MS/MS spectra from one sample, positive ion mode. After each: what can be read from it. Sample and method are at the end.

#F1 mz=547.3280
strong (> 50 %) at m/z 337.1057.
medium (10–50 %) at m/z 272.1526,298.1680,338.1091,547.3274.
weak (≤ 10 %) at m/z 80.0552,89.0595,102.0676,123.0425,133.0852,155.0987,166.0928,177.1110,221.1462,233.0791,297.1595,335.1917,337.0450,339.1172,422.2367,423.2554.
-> Best ion formula, uncertain: C32H43N4O4+. This scan alone may not settle the call. Estimated probability 0.60. Retention 3.7 min.
Assigned peaks: 272.1526 C16H20N2O2+•; 297.1595 C18H21N2O2+; 298.1680 C18H22N2O2+•; 337.1057 C18H15N3O4+•; 547.3274 C32H43N4O4+ precursor

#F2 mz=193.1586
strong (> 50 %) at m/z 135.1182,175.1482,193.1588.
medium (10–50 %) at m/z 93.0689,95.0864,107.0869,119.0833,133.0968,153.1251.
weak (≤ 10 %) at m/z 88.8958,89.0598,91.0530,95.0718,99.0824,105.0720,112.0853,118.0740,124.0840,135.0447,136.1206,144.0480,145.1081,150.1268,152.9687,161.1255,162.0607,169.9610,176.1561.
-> Ion formula C13H21O+; adduct and structure open. This scan alone may not settle the call. Retention 3.7 min.

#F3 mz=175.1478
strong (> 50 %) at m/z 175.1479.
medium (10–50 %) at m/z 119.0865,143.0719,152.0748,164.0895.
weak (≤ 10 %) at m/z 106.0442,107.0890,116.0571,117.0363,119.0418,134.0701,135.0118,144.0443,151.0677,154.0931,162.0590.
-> Ion formula C13H19+; adduct and structure open. Another ion of the same compound would help confirm this. Retention 3.7 min.

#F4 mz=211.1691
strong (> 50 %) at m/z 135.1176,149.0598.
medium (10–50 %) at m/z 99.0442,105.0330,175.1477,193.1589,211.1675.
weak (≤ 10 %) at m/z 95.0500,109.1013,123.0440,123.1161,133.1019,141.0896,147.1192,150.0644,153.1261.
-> Ion formula C13H23O2+; adduct and structure open. This scan alone may not settle the call. Retention 3.7 min.

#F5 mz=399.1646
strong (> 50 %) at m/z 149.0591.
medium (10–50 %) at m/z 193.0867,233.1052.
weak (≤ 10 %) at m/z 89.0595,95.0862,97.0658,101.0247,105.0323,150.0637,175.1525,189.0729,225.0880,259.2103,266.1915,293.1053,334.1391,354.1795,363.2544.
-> Best ion formula, uncertain: C19H27O9+. This scan alone may not settle the call. Estimated probability 0.81. Retention 3.8 min.
Assigned peaks: 89.0595 C4H9O2+; 95.0862 C7H11+; 149.0591 C9H9O2+; 193.0867 C11H13O3+

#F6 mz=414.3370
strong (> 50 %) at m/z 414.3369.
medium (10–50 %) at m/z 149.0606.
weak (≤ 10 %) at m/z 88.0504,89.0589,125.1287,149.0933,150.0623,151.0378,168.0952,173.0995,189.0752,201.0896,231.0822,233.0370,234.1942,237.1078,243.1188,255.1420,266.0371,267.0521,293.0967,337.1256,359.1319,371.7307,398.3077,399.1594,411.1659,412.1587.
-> Best ion formula, uncertain: C27H44NO2+. This scan alone may not settle the call. Retention 3.8 min.

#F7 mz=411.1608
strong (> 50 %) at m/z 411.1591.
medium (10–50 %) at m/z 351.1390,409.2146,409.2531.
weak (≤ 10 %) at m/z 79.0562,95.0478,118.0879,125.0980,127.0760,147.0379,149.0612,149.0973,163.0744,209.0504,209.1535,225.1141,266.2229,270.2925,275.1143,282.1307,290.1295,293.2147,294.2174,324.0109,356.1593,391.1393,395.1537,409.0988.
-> Precursor loses C2H4O2 to 351.1390. Fragments with one fitting formula: 127.0760 C7H11O2+. No confident formula. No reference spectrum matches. Retention 3.8 min.

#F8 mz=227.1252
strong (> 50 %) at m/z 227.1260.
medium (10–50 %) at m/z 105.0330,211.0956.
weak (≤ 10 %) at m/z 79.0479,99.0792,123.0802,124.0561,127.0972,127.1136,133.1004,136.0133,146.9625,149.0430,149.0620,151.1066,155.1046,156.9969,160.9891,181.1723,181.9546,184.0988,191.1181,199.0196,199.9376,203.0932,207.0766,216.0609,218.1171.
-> Best ion formula, uncertain: C10H20NaO4+. This spectrum alone may not be enough to confirm it. Retention 3.8 min.

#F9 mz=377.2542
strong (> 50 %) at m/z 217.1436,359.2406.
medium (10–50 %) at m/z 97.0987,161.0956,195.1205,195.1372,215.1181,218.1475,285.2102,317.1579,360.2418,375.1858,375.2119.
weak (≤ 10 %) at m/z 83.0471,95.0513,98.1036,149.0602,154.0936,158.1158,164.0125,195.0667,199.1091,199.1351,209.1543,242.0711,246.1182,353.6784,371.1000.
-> Best ion formula, uncertain: C19H37O7+. This scan alone may not settle the call. Estimated probability 0.81. Retention 3.8 min.
Assigned peaks: 149.0602 C9H9O2+; 161.0956 C11H13O+; 195.1372 C12H19O2+; 217.1436 C11H21O4+; 359.2406 C19H35O6+ loss of H2O

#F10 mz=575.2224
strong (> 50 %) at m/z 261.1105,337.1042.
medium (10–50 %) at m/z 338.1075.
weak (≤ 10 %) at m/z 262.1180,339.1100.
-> Best ion formula, uncertain: C31H36NaO9+. Estimated probability 0.60. Retention 3.9 min.
Assigned peaks: 337.1042 C18H18NaO5+

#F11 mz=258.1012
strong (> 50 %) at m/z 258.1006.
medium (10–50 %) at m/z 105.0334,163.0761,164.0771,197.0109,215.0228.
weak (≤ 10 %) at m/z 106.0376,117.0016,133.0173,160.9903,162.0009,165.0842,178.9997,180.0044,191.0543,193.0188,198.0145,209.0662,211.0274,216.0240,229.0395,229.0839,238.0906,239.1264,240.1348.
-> Reads as calcium adduct ion (CaC10H20NO4+). Estimated probability 0.52. Retention 3.9 min.

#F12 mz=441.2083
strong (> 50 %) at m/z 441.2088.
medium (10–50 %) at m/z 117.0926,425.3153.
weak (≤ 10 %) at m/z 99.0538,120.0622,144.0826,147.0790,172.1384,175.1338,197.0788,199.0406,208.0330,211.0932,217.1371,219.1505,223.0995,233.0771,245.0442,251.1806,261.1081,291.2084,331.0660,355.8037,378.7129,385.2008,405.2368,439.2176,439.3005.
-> Best ion formula, uncertain: C20H34NaO9+. Another ion of the same compound would help confirm this. Retention 3.9 min.

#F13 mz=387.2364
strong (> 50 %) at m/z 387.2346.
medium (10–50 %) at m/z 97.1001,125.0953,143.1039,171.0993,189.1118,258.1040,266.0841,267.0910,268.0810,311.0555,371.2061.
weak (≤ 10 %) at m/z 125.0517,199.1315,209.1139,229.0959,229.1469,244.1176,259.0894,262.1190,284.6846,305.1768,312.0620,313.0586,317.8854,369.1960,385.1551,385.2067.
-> Best ion formula, uncertain: C20H35O7+. This scan alone may not settle the call. Retention 4.0 min.

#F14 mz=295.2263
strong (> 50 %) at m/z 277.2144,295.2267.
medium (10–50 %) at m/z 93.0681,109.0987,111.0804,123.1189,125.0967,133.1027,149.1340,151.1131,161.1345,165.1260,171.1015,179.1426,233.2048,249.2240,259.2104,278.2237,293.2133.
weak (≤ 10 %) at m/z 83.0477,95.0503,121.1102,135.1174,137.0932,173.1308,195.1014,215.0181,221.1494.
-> Ion formula C18H31O3+; adduct and structure open. Retention 4.0 min.

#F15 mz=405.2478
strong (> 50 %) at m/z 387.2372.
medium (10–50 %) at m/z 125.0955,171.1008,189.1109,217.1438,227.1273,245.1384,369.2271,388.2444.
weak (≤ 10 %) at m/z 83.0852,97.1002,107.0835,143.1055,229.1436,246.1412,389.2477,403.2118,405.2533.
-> Best ion formula, uncertain: C20H37O8+. Retention 4.0 min.
Assigned peaks: 83.0852 C6H11+; 97.1002 C7H13+; 125.0955 C8H13O+; 171.1008 C9H15O3+; 189.1109 C9H17O4+; 217.1438 C11H21O4+; 227.1273 C12H19O4+; 229.1436 C12H21O4+; 245.1384 C12H21O5+; 369.2271 C20H33O6+ loss of 2 H2O; 387.2372 C20H35O7+ loss of H2O

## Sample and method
Source: Homo sapiens
MS platform: maXis
Material: feces
Project: Danone fermentation study
Repository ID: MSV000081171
